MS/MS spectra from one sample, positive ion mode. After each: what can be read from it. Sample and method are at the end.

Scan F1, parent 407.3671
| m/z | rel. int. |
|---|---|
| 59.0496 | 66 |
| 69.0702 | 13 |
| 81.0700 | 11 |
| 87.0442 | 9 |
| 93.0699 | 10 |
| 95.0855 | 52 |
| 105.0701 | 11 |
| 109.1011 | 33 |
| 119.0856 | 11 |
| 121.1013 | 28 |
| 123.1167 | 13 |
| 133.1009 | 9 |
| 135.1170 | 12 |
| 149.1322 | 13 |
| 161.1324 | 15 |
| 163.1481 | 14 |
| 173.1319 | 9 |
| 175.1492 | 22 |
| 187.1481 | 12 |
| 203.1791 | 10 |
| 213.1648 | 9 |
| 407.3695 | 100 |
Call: By mass alone: 173.1319 C13H17+, 163.1481 C12H19+, 161.1324 C12H17+, 149.1322 C11H17+, 135.1170 C10H15+, 133.1009 C10H13+, 123.1167 C9H15+, 121.1013 C9H13+, 119.0856 C9H11+, 109.1011 C8H13+, 105.0701 C8H9+, 95.0855 C7H11+, 93.0699 C7H9+, 87.0442 C4H7O2+, 81.0700 C6H9+, 69.0702 C5H9+, 59.0496 C3H7O+. Observed at 8.5 min.

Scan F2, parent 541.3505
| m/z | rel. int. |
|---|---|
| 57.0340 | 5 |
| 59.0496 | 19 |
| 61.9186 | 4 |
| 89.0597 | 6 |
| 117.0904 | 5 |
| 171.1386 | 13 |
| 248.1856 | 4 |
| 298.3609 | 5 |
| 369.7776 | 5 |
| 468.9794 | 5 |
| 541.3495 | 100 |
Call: By mass alone: 171.1386 C10H19O2+, 89.0597 C4H9O2+, 59.0496 C3H7O+, 57.0340 C3H5O+. Commonly read as 89.0597 (polyethylene glycol unit), though other structures fit. Tentative formulas, best first: C25H53N2O8S+ 0.45; C33H49O6+ 0.16. Observed at 8.5 min.

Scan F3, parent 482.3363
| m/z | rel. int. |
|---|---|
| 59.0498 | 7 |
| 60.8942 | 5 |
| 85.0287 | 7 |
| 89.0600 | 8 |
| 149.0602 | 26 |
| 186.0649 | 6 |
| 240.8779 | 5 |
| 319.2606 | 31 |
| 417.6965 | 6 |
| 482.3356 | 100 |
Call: By mass alone: 89.0600 C4H9O2+, 85.0287 C4H5O2+, 59.0498 C3H7O+. Commonly read as 89.0600 (polyethylene glycol unit), though other structures fit. Observed at 8.5 min.

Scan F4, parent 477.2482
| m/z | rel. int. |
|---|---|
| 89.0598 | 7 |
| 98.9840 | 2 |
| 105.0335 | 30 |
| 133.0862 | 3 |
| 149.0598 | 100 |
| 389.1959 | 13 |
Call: Tentative formulas, best first: C26H37O8+ 0.75. If right, neutral C26H36O8, [M+H]+. Under C26H37O8+: peaks explained: 389.1959 C22H29O6+, 149.0598 C9H9O2+, 105.0335 C7H5O+, 89.0598 C4H9O2+. Observed at 8.5 min.

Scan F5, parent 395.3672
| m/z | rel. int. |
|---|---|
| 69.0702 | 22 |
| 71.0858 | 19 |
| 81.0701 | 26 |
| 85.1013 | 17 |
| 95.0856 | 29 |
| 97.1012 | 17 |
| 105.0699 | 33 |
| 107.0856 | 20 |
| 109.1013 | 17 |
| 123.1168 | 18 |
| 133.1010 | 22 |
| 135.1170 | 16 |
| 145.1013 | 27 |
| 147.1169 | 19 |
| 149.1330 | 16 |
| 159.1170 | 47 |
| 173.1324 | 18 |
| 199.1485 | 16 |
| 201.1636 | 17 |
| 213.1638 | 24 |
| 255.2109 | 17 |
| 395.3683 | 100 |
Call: Likely formula C29H50O2 ([M+H-2H2O]+, ion C29H47+). Likely class: Steroids and steroid derivatives. Observed at 8.6 min.
Peak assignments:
- 69.0702 C5H9+
- 71.0858 C5H11+
- 81.0701 C6H9+
- 85.1013 C6H13+
- 95.0856 C7H11+
- 97.1012 C7H13+
- 105.0699 C8H9+
- 107.0856 C8H11+
- 109.1013 C8H13+
- 123.1168 C9H15+
- 133.1010 C10H13+
- 135.1170 C10H15+
- 145.1013 C11H13+
- 147.1169 C11H15+
- 149.1330 C11H17+
- 159.1170 C12H15+
- 173.1324 C13H17+
- 199.1485 C15H19+
- 201.1636 C15H21+
- 213.1638 C16H21+
- 255.2109 C19H27+
- 395.3683 C29H47+ precursor

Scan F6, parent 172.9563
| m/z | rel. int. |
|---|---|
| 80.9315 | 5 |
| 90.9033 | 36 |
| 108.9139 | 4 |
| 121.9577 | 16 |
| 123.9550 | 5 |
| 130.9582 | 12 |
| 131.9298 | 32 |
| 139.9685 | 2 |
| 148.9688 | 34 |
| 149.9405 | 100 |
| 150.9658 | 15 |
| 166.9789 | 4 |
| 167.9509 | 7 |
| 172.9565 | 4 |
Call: Reads as inorganic or metal-containing ion. Observed at 8.5 min.

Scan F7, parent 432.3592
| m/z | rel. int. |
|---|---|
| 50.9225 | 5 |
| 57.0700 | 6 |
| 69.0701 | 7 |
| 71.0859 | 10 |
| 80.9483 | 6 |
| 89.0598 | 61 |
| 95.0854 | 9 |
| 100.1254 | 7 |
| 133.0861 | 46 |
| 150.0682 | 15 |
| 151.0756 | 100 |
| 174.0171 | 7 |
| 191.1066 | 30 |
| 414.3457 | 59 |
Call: By mass alone: 133.0861 C6H13O3+, 95.0854 C7H11+, 89.0598 C4H9O2+, 71.0859 C5H11+, 69.0701 C5H9+, 57.0700 C4H9+. Commonly read as 133.0861 (polyethylene glycol unit), 89.0598 (polyethylene glycol unit), though other structures fit. Observed at 8.5 min.

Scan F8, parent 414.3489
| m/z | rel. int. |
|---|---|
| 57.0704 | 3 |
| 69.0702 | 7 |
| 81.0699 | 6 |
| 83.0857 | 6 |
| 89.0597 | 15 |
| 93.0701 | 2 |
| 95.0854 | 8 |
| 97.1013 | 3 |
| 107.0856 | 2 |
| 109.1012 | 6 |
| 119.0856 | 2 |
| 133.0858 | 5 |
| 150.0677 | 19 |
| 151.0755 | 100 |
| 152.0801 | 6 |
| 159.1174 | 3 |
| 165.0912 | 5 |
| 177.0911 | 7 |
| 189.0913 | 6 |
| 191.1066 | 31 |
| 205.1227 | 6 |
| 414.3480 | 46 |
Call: By mass alone: 109.1012 C8H13+, 95.0854 C7H11+, 89.0597 C4H9O2+, 83.0857 C6H11+, 81.0699 C6H9+, 69.0702 C5H9+. Tentative formulas, best first: C24H49NO2P+ 0.25. Observed at 8.5 min.

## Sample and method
Species: Homo sapiens
Mass spectrometer: Q Exactive
Sample: extract: 100% water; method: C18 RP-UHPLC Q Exactive positive; material: feces; swab type: S2
Title: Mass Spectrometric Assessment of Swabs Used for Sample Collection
